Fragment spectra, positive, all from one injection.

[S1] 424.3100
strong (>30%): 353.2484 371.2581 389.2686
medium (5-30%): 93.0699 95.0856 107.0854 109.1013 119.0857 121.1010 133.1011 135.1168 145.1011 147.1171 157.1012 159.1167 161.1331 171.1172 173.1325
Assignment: Small ions: 173.1325 C13H17+, 171.1172 C13H15+, 161.1331 C12H17+, 159.1167 C12H15+, 157.1012 C12H13+, 147.1171 C11H15+, 145.1011 C11H13+, 135.1168 C10H15+, 133.1011 C10H13+, 121.1010 C9H13+, 119.0857 C9H11+, 109.1013 C8H13+, 107.0854 C8H11+, 95.0856 C7H11+, 93.0699 C7H9+. Retention time: 4.9 min.

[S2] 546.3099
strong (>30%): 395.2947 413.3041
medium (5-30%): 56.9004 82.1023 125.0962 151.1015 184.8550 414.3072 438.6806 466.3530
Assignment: Composition C27H48NO8S+; not identified further. This scan alone may not settle the call. Much of the strong signal is not assigned to this ion. Retention time: 4.9 min.

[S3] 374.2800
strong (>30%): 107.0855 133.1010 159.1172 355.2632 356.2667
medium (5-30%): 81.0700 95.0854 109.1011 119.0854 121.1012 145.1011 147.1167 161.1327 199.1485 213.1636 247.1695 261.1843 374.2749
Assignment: Small ions: 161.1327 C12H17+, 159.1172 C12H15+, 147.1167 C11H15+, 145.1011 C11H13+, 133.1010 C10H13+, 121.1012 C9H13+, 119.0854 C9H11+, 109.1011 C8H13+, 107.0855 C8H11+, 95.0854 C7H11+, 81.0700 C6H9+. Retention time: 4.9 min.

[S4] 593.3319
strong (>30%): 180.1015 [C10H14NO2+]
medium (5-30%): 51.9692 235.0665 [C6H11N4O6+] 254.8215 301.1545 [C17H21N2O3+] 303.1704 [C17H23N2O3+] 343.1678 344.1723 [C19H24N2O4+•] 481.7975 593.3275 [precursor]
Assignment: Tentatively Urobilinogen, CCC1=C(C)C(Cc2[nH]c(Cc3[nH]c(CC4NC(=O)C(C)=C4CC)c(C)c3CCC(=O)O)c(CCC(=O)O)c2C)NC1=O (C33H44N4O6, [M+H]+). Likely class: Tetrapyrroles and derivatives. Estimated probability 0.67. Retention time: 4.9 min.
Possible structures for C33H44N4O6 [M+H]+ (probability): 0.67 Urobilinogen, CCC1=C(C)C(Cc2[nH]c(Cc3[nH]c(CC4NC(=O)C(C)=C4CC)c(C)c3CCC(=O)O)c(CCC(=O)O)c2C)NC1=O | 0.06 CCC1=C(C)C(Cc2[nH]c(Cc3[nH]c(CC4NC(=O)C(CC)=C4C)c(C)c3CCC(=O)O)c(CCC(=O)O)c2C)NC1=O | 0.27 something else

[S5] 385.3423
strong (>30%): 72.0810 [C4H10N+] 350.3055 [C22H40NO2+ (H2O + NH3 lost)] 367.3334
medium (5-30%): 55.0547 [C4H7+] 81.0700 [C6H9+] 93.0695 [C7H9+] 95.0857 [C7H11+] 107.0853 [C8H11+] 109.1008 [C8H13+] 113.0963 [C7H13O+] 121.1010 [C9H13+] 133.1015 [C10H13+] 145.1011 [C11H13+] 213.1640 349.2884 368.3377
weak (<5%): 149.1327 [C11H17+] 159.1172 [C12H15+]
Assignment: Likely formula C22H44N2O3 ([M+H]+, ion C22H45N2O3+). Estimated probability 0.94. Retention time: 4.9 min.

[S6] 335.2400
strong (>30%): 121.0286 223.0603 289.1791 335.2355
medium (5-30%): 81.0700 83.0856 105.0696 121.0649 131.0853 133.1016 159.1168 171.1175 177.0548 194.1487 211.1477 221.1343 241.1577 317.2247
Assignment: Small ions: 159.1168 C12H15+, 133.1016 C10H13+, 131.0853 C10H11+, 121.0649 C8H9O+, 105.0696 C8H9+, 83.0856 C6H11+, 81.0700 C6H9+. Retention time: 4.9 min.

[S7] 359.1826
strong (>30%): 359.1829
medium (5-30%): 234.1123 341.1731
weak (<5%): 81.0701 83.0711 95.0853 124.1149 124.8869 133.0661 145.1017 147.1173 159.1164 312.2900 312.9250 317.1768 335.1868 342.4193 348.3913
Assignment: Tentative composition C19H28NaO5+. This scan alone may not settle the call. Retention time: 4.9 min.

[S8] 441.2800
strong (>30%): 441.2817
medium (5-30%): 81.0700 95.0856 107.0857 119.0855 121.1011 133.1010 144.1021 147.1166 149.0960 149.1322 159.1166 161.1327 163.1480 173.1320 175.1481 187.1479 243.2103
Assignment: Tentative composition C20H43NO7P+. The selected precursor is its M+1 isotope peak. Estimated probability 0.62. Retention time: 5.0 min.

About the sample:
Sample origin: Mus musculus
Instrument: Q Exactive
Extract: methanol-water (1:1)
Time: surgery
Latitude and longitude as deposited: 42.06 N, 87.67 W
Sleep: ad libitum
Treatment: MV
Material: stool
Strain: C57BL/6N
Method: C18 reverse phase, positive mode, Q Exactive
Study: ONR Primary - Stool
MassIVE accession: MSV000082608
